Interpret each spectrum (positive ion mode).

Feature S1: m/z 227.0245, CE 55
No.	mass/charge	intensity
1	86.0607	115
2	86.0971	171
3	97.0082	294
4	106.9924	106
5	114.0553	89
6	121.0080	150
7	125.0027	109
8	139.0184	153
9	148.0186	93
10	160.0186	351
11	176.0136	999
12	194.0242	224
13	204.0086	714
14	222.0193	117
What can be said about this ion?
Not annotated. RT 1.4 min.

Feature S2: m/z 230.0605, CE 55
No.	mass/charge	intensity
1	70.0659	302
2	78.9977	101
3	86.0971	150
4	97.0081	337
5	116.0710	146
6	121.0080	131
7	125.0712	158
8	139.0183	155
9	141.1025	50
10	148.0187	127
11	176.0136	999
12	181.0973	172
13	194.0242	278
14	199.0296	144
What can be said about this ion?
Small ions: 125.0712 C6H9N2O+, 116.0710 C5H10NO2+, 70.0659 C4H8N+. RT 1.4 min.

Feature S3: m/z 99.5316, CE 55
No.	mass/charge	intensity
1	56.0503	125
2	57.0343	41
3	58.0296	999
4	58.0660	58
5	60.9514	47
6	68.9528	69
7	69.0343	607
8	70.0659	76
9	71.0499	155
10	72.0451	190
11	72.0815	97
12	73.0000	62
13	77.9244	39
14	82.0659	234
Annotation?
Not annotated. The spectrum may be mixed. RT 1.4 min.

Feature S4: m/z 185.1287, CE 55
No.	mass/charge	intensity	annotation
1	60.0452	265	C2H6NO+
2	70.0659	999	C4H8N+
3	72.0452	390	C3H6NO+
4	86.0607	296	C4H8NO+
5	86.0971	767	C5H12N+
6	97.0082	556
7	98.0606	237	C5H8NO+
8	112.1125	301	C7H14N+
9	114.0554	199	C5H8NO2+
10	114.0919	294	C6H12NO+
11	125.0030	177
12	139.0183	170
13	140.1072	234	C8H14NO+
14	176.0137	454
What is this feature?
Tentative composition C9H17N2O2+. RT 1.4 min.

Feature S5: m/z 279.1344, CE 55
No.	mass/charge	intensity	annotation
1	56.9656	101
2	58.0660	102	C3H8N+
3	70.0659	434	C4H8N+
4	91.0549	365	C7H7+
5	107.0495	159	C7H7O+
6	116.0710	450	C5H10NO2+
7	119.0495	218	C8H7O+
8	120.0811	360	C8H10N+
9	136.0759	999	C8H10NO+
10	146.0601	127	C9H8NO+
11	149.0235	999	C8H5O3+
12	176.0136	78
13	204.1520	99
14	204.1624	235
Which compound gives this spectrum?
C14H19N2O4+; most likely C14H18N2O4 as [M+H]+. No structure assigned. RT 1.5 min.
Possible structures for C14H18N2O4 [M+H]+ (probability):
  tyrosyl-proline, NC(Cc1ccc(O)cc1)C(=O)N1CCCC1C(=O)O, p=26%
  none of these, p=74%

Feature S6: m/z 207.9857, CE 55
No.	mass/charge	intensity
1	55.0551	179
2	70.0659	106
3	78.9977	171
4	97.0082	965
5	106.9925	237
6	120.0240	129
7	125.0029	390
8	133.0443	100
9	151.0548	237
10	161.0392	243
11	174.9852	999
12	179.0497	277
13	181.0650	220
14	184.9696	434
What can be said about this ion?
Likely inorganic or metal-containing ion. This scan alone may not settle the call. The spectrum may be mixed. RT 1.5 min.

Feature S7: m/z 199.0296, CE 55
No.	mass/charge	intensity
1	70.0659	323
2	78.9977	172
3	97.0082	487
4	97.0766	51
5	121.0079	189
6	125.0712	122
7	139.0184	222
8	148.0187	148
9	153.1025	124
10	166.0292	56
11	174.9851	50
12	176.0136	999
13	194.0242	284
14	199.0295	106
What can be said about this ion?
No confident match or formula. RT 1.5 min.

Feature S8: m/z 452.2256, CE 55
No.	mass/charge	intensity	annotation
1	70.0658	93	C4H8N+
2	81.0705	202	C6H9+
3	84.0815	999	C5H10N+
4	91.8963	67
5	115.0397	77	C5H7O3+
6	123.1171	326	C9H15+
7	159.9983	224
8	166.1594	71	C11H20N+
9	176.0134	154
10	179.0858	131	C14H11+
11	203.0244	109
12	207.7563	118
13	273.0296	73
14	312.0771	165
Annotation?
Tentatively COC(=O)CCC(=O)OCCN1C(C)(C)CC(OC(=O)CCC(=O)OC)CC1(C)C (C21H35NO8, [M+Na]+). This ion alone may not settle the call. RT 1.5 min.

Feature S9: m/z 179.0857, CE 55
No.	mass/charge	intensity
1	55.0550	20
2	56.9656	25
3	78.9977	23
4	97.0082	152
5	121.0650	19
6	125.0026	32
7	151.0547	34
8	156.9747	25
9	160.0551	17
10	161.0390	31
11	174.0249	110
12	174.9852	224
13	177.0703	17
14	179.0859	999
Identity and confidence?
Ion formula C14H11+; adduct and structure open. Possibly formed in the source. RT 1.5 min.

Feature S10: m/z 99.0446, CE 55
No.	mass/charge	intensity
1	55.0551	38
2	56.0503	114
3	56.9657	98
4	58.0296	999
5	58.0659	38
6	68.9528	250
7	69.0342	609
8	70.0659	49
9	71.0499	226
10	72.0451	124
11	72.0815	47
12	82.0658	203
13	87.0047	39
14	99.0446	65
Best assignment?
Losses from the precursor: CH2O to 69.0342. Small ions: 71.0499 C4H7O+, 69.0342 C4H5O+. The spectrum may be mixed. RT 1.5 min.

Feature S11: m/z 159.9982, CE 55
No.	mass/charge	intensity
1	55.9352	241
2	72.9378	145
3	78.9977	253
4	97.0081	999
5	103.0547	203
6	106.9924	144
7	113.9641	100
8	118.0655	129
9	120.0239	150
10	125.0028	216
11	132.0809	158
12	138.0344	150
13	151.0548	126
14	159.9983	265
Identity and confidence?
Unassigned. RT 1.5 min.

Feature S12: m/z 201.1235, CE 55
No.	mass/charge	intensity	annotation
1	60.0452	557	C2H6NO+
2	70.0659	197	C4H8N+
3	72.0815	179	C4H10N+
4	85.0403	182	C3H5N2O+
5	86.0971	999	C5H12N+
6	97.0082	461
7	114.0917	175	C6H12NO+
8	153.1024	152	C8H13N2O+
9	155.1179	162	C8H15N2O+
10	155.9000	662
11	176.0135	177
12	178.0288	229
13	191.0246	160
14	196.0197	181
What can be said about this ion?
C9H17N2O3+; most likely C9H16N2O3 as [M+H]+. No structure assigned. RT 1.5 min.
Possible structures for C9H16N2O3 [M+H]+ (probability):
  CC(C)CC1N=C(O)C(CO)N=C1O, p=43%
  Cyclo-(Ile-Ser), CCC(C)C1NC(=O)C(CO)NC1=O, p=5%
  none of these, p=52%

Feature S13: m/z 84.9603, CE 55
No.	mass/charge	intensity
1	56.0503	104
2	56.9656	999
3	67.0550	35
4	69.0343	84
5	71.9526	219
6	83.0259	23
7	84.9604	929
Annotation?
Losses from the precursor: CO to 56.9656. RT 1.5 min.

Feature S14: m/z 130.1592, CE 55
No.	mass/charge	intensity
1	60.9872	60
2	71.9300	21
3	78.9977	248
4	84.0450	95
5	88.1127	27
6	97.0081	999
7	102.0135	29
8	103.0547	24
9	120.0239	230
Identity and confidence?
Tentative composition C8H20N+. Much of the strong signal is not assigned to this ion. The spectrum may be mixed. RT 1.5 min.

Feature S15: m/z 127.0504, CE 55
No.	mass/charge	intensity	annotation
1	54.0347	62	C3H4N+
2	56.0503	66	C3H6N+
3	56.9656	55
4	70.0659	51
5	81.0453	42	C4H5N2+
6	82.0294	115	C4H4NO+
7	82.0657	45
8	84.0450	277	C4H6NO+
9	84.9604	165
10	96.0086	40	C4H2NO2+
11	109.0289	43
12	109.0401	245	C5H5N2O+
13	110.0241	804	C5H4NO2+
14	127.0504	999	C5H7N2O2+ (precursor)
What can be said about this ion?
Likely Thymine, Cc1cnc(O)nc1O (C5H6N2O2, [M+H]+). RT 1.5 min.
Possible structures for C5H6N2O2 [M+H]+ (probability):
  Thymine, Cc1cnc(O)nc1O, p=80%
  5-methyl-1,2-dihydropyridazine-3,4-dione, Cc1c[nH][nH]c(=O)c1=O, p=3%
  none of these, p=17%

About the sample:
Species: Bacteroides thetaiotaomicron
Mass spectrometer: Thermo Q-Exactive HF
Treatment: 13C-labelled inulin tracer
Method: Fmoc-derivatization-LC-HRMS
Time: 24 h
Strain: ATCC 29148
Material: microbial cells
Sample: sample source: Bacteroides thetaiotaomicron cells
Project: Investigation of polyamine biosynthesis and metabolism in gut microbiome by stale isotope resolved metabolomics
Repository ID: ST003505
